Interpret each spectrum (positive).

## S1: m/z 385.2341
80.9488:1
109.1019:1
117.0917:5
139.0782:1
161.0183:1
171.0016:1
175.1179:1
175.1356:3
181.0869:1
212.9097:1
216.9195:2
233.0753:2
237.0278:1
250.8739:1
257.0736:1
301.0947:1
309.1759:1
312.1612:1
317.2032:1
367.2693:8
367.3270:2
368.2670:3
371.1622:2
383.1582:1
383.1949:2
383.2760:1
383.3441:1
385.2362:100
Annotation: Fragments with one fitting formula: 117.0917 C6H13O2+, 109.1019 C8H13+. Formula: undetermined. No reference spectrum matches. RT 496 s.

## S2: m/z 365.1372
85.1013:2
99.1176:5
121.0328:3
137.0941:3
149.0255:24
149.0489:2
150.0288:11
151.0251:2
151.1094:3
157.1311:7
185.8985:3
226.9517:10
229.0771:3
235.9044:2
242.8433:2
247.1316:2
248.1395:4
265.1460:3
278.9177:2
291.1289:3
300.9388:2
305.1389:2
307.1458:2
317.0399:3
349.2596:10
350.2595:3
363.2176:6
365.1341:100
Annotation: Fragments with one fitting formula: 99.1176 C7H15+, 85.1013 C6H13+. Formula: undetermined. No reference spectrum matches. RT 499 s.

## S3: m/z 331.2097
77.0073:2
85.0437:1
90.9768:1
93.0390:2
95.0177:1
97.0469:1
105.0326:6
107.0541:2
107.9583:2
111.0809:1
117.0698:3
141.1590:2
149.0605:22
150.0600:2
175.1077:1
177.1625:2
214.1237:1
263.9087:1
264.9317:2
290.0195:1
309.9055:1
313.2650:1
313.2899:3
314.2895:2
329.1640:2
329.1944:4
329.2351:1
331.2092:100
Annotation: Fragments with one fitting formula: 117.0698 C9H9+, 111.0809 C7H11O+. Candidate ion formulas, none certain: C17H31O6+ 0.20. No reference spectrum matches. RT 500 s.

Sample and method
Acquired on: maXis
Preparation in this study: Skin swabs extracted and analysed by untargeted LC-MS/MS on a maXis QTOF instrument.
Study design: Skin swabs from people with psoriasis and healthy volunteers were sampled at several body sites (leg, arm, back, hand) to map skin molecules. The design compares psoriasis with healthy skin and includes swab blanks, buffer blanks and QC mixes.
This injection: run type: pooled QC
Study: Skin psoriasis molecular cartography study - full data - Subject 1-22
Keywords: Skin, Psoriasis
